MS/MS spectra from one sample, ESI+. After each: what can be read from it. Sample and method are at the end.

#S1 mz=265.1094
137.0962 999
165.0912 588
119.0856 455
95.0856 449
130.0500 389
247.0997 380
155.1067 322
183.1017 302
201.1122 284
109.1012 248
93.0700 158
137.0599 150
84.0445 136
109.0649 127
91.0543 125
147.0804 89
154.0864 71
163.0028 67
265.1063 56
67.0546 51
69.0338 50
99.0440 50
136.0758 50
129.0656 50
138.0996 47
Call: Precursor loses H2O to 247.0997. By mass alone: 155.1067 C9H15O2+, 137.0962 C9H13O+, 119.0856 C9H11+, 109.1012 C8H13+, 109.0649 C7H9O+, 99.0440 C5H7O2+, 95.0856 C7H11+, 93.0700 C7H9+, 91.0543 C7H7+, 84.0445 C4H6NO+, 69.0338 C4H5O+, 67.0546 C5H7+. Tentative formulas, best first: C14H18ClN2O+ 0.16. RT 2.6 min.

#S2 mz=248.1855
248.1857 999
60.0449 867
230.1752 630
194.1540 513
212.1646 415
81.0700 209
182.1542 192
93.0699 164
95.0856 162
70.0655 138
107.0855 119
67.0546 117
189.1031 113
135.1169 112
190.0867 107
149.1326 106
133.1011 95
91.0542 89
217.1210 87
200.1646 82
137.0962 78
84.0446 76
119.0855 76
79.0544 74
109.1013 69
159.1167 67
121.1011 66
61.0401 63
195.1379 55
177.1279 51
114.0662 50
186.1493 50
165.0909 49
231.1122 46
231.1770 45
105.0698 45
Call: Tentatively the lipid SPB 12:1;O4 (C12H25NO4, [M+H]+). Estimated probability 0.56. RT 2.6 min.
Assigned peaks: 60.0449 C2H6NO+ (loss of C10H20O3); 67.0546 C5H7+ (loss of C7H19NO4); 70.0655 C4H8N+ (loss of C8H18O4); 79.0544 C6H7+ (loss of C6H19NO4); 81.0700 C6H9+ (loss of C6H17NO4); 84.0446 C4H6NO+ (loss of C8H20O3); 91.0542 C7H7+ (loss of C5H19NO4); 93.0699 C7H9+ (loss of C5H17NO4); 95.0856 C7H11+ (loss of C5H15NO4); 105.0698 C8H9+ (loss of C4H17NO4); 107.0855 C8H11+ (loss of C4H15NO4); 109.1013 C8H13+ (loss of C4H13NO4); 119.0855 C9H11+ (loss of C3H15NO4); 121.1011 C9H13+ (loss of C3H13NO4); 133.1011 C10H13+ (loss of C2H13NO4); 135.1169 C10H15+ (loss of C2H11NO4); 137.0962 C9H13O+ (loss of C3H13NO3); 149.1326 C11H17+ (loss of CH9NO4); 159.1167 C12H15+ (loss of H11NO4); 177.1279 C12H17O+ (loss of H9NO3); 182.1542 C11H20NO+ (loss of CH6O3); 186.1493 C10H20NO2+ (loss of C2H6O2); 194.1540 C12H20NO+ (loss of 3 H2O); 195.1379 C12H19O2+ (loss of 2 H2O + NH3); 200.1646 C11H22NO2+ (loss of CH4O2); 212.1646 C12H22NO2+ (loss of 2 H2O); 230.1752 C12H24NO3+ (loss of H2O); 248.1857 precursor

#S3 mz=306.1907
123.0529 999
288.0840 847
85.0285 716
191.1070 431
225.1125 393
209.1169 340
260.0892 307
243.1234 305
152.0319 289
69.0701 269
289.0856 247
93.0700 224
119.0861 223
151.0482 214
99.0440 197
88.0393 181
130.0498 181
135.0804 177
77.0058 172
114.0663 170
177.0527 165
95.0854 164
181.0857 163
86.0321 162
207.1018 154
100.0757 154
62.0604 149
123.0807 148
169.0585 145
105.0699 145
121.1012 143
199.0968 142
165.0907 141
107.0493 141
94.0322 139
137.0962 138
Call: Ion formula probably C14H28NO6+. This ion alone may not settle the call. Estimated probability 0.70. RT 2.6 min.
Assigned peaks: 62.0604 C2H8NO+; 69.0701 C5H9+; 85.0285 C4H5O2+; 88.0393 C3H6NO2+; 93.0700 C7H9+; 95.0854 C7H11+; 99.0440 C5H7O2+; 100.0757 C5H10NO+; 105.0699 C8H9+; 107.0493 C7H7O+ (loss of C7H21NO5); 119.0861 C9H11+ (loss of C5H17NO6); 121.1012 C9H13+ (loss of C5H15NO6); 123.0807 C8H11O+ (loss of C6H17NO5); 130.0498 C5H8NO3+ (loss of C9H20O3); 135.0804 C9H11O+ (loss of C5H17NO5); 137.0962 C9H13O+ (loss of C5H15NO5); 165.0907 C10H13O2+ (loss of C4H15NO4); 191.1070 C12H15O2+ (loss of C2H13NO4); 207.1018 C12H15O3+ (loss of C2H13NO3); 209.1169 C12H17O3+ (loss of C2H11NO3); 225.1125 C12H17O4+ (loss of C2H11NO2); 243.1234 C12H19O5+ (loss of C2H9NO)

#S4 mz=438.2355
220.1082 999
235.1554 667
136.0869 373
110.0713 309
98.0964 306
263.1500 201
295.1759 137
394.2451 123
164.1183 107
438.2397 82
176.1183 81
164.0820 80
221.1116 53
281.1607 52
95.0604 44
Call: Precursor loses CO2 to 394.2451, C8H13NO5 to 235.1554. By mass alone: 164.1183 C9H14N3+, 136.0869 C7H10N3+, 110.0713 C5H8N3+, 98.0964 C6H12N+. Commonly read as 110.0713 (histidine immonium), though other structures fit. RT 2.6 min.

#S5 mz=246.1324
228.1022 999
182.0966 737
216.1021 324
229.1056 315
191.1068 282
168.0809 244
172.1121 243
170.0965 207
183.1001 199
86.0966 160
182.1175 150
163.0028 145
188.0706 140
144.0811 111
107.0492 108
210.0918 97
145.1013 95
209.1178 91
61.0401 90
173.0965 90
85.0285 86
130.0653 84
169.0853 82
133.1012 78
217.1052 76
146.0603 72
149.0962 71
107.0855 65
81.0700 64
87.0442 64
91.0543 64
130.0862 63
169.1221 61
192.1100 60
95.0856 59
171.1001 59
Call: Ion formula probably C11H20NO5+. A better scan would help confirm this. Some main peaks are unassigned, so the spectrum may be mixed. RT 2.6 min.

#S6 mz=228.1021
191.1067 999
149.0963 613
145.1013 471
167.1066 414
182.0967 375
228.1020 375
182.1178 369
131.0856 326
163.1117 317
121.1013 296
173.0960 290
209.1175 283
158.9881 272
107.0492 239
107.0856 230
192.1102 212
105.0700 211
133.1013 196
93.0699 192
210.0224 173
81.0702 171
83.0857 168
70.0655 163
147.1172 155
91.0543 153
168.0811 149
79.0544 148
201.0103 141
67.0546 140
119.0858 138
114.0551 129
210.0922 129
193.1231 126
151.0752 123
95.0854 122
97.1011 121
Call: Ion formula probably C14H14NO2+. The call may need more than this one scan. RT 2.6 min.

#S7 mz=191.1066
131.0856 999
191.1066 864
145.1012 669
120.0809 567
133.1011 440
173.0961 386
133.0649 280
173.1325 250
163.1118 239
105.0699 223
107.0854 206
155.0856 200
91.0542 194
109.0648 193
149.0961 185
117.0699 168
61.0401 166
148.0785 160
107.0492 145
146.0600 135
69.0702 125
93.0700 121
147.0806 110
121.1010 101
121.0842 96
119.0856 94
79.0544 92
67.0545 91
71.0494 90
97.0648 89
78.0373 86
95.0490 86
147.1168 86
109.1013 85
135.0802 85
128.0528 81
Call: Precursor loses H2O to 173.0961, CO to 163.1118, CH2O2 to 145.1012, C2H4O2 to 131.0856. By mass alone: 163.1118 C11H15O+, 149.0961 C10H13O+, 147.1168 C11H15+, 145.1012 C11H13+, 135.0802 C9H11O+, 133.1011 C10H13+, 131.0856 C10H11+, 121.1010 C9H13+, 120.0809 C8H10N+, 119.0856 C9H11+, 117.0699 C9H9+, 109.1013 C8H13+, 109.0648 C7H9O+, 107.0854 C8H11+, 107.0492 C7H7O+, 105.0699 C8H9+, 97.0648 C6H9O+, 95.0490 C6H7O+, 93.0700 C7H9+, 91.0542 C7H7+, 79.0544 C6H7+, 71.0494 C4H7O+, 69.0702 C5H9+, 67.0545 C5H7+. Commonly read as 120.0809 (phenylalanine immonium), 91.0542 (benzyl or tropylium), though other structures fit. RT 2.6 min.

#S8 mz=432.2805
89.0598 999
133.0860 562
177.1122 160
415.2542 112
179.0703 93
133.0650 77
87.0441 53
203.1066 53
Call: Likely Nonaethylene glycol, OCCOCCOCCOCCOCCOCCOCCOCCOCCO (C18H38O10, [M+NH4]+). Likely class: Organooxygen compounds. Estimated probability 0.86. RT 2.6 min.
Assigned peaks: 87.0441 C4H7O2+; 89.0598 C4H9O2+ from *CCOCCO; 133.0650 C9H9O+; 133.0860 C6H13O3+ from *CCOCCOCCO; 177.1122 C8H17O4+ from *CCOCCOCCOCCO; 179.0703 C10H11O3+; 203.1066 C13H15O2+; 415.2542 C18H39O10+ (loss of NH3)
Structure candidates for C18H38O10 [M+NH4]+, most likely first: 0.86 Nonaethylene glycol, OCCOCCOCCOCCOCCOCCOCCOCCOCCO; 0.14 something else

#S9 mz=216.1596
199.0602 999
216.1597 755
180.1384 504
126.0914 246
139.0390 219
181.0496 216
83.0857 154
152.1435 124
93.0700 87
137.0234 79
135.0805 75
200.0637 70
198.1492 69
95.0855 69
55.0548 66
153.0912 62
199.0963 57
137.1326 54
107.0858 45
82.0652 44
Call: C11H22NO3+; most likely C11H21NO3 as [M+H]+. No structure assigned. RT 2.6 min.

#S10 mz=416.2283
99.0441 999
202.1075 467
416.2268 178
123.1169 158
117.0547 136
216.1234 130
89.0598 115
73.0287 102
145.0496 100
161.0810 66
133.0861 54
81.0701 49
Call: Ion formula probably C20H34NO8+. Estimated probability 0.56. RT 2.6 min.
Assigned peaks: 73.0287 C3H5O2+; 81.0701 C6H9+; 89.0598 C4H9O2+; 99.0441 C5H7O2+; 117.0547 C5H9O3+; 123.1169 C9H15+; 133.0861 C6H13O3+; 145.0496 C6H9O4+; 161.0810 C7H13O4+; 202.1075 C9H16NO4+; 216.1234 C10H18NO4+; 416.2268 precursor

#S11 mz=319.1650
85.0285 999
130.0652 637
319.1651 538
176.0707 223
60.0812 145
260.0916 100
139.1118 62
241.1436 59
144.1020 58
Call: Likely C[N+](C)(C)CC(CC(=O)[O-])OC(=O)Cc1c[nH]c2ccccc12 (C17H22N2O4, [M+H]+). Estimated probability 0.72. RT 2.6 min.
Assigned peaks: 60.0812 C3H10N+ protonated trimethylamine; 85.0285 C4H5O2+ acylcarnitine marker; 130.0652 C9H8N+ indolylmethyl (quinolinium); 139.1118 C9H15O+ (loss of C8H8N2O3); 144.1020 C7H14NO2+ from *C(CC(=O)[O-])C[N+](C)(C)C; 176.0707 C10H10NO2+ from *OC(=O)Cc1c[nH]c2ccccc12; 241.1436 C13H21O4+ (loss of C4H2N2); 260.0916 C14H14NO4+ (loss of C3H9N); 319.1651 precursor
Structure candidates for C17H22N2O4 [M+H]+, most likely first: 0.72 C[N+](C)(C)CC(CC(=O)[O-])OC(=O)Cc1c[nH]c2ccccc12; 0.28 something else

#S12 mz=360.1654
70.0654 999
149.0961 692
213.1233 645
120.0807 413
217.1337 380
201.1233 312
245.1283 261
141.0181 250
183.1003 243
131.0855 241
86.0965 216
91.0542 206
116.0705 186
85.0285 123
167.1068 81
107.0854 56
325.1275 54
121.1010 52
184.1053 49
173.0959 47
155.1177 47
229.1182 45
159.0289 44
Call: Ion formula probably C16H26NO8+. Estimated probability 0.81. RT 2.6 min.
Assigned peaks: 85.0285 C4H5O2+; 91.0542 C7H7+; 107.0854 C8H11+; 121.1010 C9H13+; 131.0855 C10H11+; 141.0181 C6H5O4+; 149.0961 C10H13O+; 159.0289 C6H7O5+; 167.1068 C10H15O2+ (loss of C6H11NO6); 173.0959 C12H13O+ (loss of C4H13NO7); 325.1275 C16H21O7+ (loss of H2O + NH3)

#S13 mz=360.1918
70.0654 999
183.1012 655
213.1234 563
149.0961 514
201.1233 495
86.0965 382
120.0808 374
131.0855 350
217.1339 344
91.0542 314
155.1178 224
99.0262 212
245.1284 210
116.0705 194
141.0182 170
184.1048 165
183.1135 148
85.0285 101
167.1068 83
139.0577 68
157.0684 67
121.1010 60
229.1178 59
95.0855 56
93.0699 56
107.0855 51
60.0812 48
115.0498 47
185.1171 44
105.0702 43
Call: [M+H]+ of C19H25N3O4; probably Phe-Pro-Pro, NC(Cc1ccccc1)C(=O)N1CCCC1C(=O)N1CCCC1C(=O)O or a near isomer. Likely class: Polypeptides. Estimated probability 0.74. RT 2.7 min.
Assigned peaks: 60.0812 C3H10N+; 70.0654 C4H8N+; 85.0285 C4H5O2+; 86.0965 C5H12N+; 91.0542 C7H7+; 93.0699 C7H9+; 95.0855 C7H11+; 105.0702 C8H9+; 107.0855 C8H11+; 115.0498 C4H7N2O2+; 116.0705 C5H10NO2+; 120.0808 C8H10N+; 121.1010 C9H13+; 131.0855 C10H11+; 141.0182 C6H5O4+; 149.0961 C10H13O+; 155.1178 C8H15N2O+; 167.1068 C10H15O2+ (loss of C9H11N3O2); 183.1012 C10H15O3+ (loss of C9H11N3O); 183.1135 C9H15N2O2+ (loss of C10H11NO2); 201.1233 C9H17N2O3+ (loss of C10H9NO); 213.1234 C10H17N2O3+ (loss of C9H9NO); 217.1339 C13H17N2O+ (loss of C6H9NO3); 229.1178 C10H17N2O4+ (loss of C9H9N); 245.1284 C14H17N2O2+ (loss of C5H9NO2)
Structure candidates for C19H25N3O4 [M+H]+, most likely first: 0.74 Phe-Pro-Pro, NC(Cc1ccccc1)C(=O)N1CCCC1C(=O)N1CCCC1C(=O)O; 0.26 something else

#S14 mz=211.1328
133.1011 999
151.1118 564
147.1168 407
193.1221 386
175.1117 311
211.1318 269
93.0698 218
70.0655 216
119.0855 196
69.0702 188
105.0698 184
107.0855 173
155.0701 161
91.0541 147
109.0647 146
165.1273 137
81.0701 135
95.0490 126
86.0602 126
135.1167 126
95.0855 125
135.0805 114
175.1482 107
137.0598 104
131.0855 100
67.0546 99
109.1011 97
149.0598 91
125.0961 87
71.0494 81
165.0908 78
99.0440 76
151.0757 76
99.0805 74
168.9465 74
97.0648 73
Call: Precursor loses H2O to 193.1221, 2 H2O to 175.1117, C2H4O2 to 151.1118, CH2O2 + H2O to 147.1168. By mass alone: 165.1273 C11H17O+, 155.0701 C8H11O3+, 151.1118 C10H15O+, 151.0757 C9H11O2+, 147.1168 C11H15+, 135.1167 C10H15+, 135.0805 C9H11O+, 133.1011 C10H13+, 125.0961 C8H13O+, 119.0855 C9H11+, 109.1011 C8H13+, 109.0647 C7H9O+, 107.0855 C8H11+, 105.0698 C8H9+, 99.0805 C6H11O+, 99.0440 C5H7O2+, 97.0648 C6H9O+, 95.0855 C7H11+, 95.0490 C6H7O+, 93.0698 C7H9+, 91.0541 C7H7+, 81.0701 C6H9+, 71.0494 C4H7O+, 69.0702 C5H9+, 67.0546 C5H7+. RT 2.7 min.

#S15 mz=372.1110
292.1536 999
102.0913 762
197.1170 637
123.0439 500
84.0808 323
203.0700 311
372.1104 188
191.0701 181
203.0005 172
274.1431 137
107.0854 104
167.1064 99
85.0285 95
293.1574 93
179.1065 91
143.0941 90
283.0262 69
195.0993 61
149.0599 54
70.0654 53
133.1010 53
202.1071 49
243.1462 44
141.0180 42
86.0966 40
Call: C16H22NO7S+; most likely C16H21NO7S as [M+H]+. No structure assigned. Estimated probability 0.76. RT 2.7 min.
Assigned peaks: 70.0654 C4H8N+; 84.0808 C5H10N+; 85.0285 C4H5O2+; 86.0966 C5H12N+; 102.0913 C5H12NO+; 107.0854 C8H11+; 123.0439 C7H7O2+; 133.1010 C10H13+; 141.0180 C6H5O4+; 149.0599 C9H9O2+; 167.1064 C10H15O2+; 179.1065 C11H15O2+ (loss of C5H7NO5S); 191.0701 C11H11O3+ (loss of C5H11NO4S); 197.1170 C11H17O3+ (loss of C5H5NO4S); 202.1071 C9H16NO4+ (loss of C7H6O3S); 203.0005 C7H7O5S+ (loss of C9H15NO2); 203.0700 C12H11O3+ (loss of C4H11NO4S); 274.1431 C16H20NO3+ (loss of H2O4S); 283.0262 C12H11O6S+ (loss of C4H11NO); 292.1536 C16H22NO4+ (loss of SO3); 372.1104 precursor
Structure candidates for C16H21NO7S [M+H]+, most likely first: 0.40 O=C(CCC=Cc1ccc(O)c(OS(=O)(=O)O)c1)N1CCC(O)CC1; 0.60 something else

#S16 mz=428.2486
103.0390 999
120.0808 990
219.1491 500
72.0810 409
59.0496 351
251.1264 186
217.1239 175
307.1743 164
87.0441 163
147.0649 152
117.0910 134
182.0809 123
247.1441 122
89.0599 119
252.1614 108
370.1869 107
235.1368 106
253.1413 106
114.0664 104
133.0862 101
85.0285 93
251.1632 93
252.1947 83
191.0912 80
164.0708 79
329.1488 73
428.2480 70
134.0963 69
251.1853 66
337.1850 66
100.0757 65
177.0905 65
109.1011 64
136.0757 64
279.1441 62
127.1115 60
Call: Ion formula probably C18H38NO10+. Estimated probability 0.76. RT 2.7 min.
Assigned peaks: 59.0496 C3H7O+; 85.0285 C4H5O2+; 87.0441 C4H7O2+; 89.0599 C4H9O2+; 103.0390 C4H7O3+; 109.1011 C8H13+; 117.0910 C6H13O2+; 127.1115 C8H15O+; 133.0862 C6H13O3+; 147.0649 C6H11O4+; 164.0708 C9H10NO2+; 177.0905 C11H13O2+; 182.0809 C9H12NO3+; 191.0912 C8H15O5+; 251.1632 C15H23O3+ (loss of C3H15NO7); 251.1853 C12H27O5+ (loss of C6H11NO5); 252.1947 C15H26NO2+ (loss of C3H12O8); 279.1441 C12H23O7+ (loss of C6H15NO3); 307.1743 C14H27O7+ (loss of C4H11NO3); 337.1850 C15H29O8+ (loss of C3H9NO2); 428.2480 precursor

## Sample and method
Organism or sample type: Homo sapiens
Instrument: Q Exactive
Preparation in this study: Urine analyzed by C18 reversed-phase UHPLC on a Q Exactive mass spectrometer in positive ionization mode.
Material: urine
Method: C18 RP-UHPLC positive mode, Q Exactive
Clinical group: healthy
Project: SEED Grants - - Urine
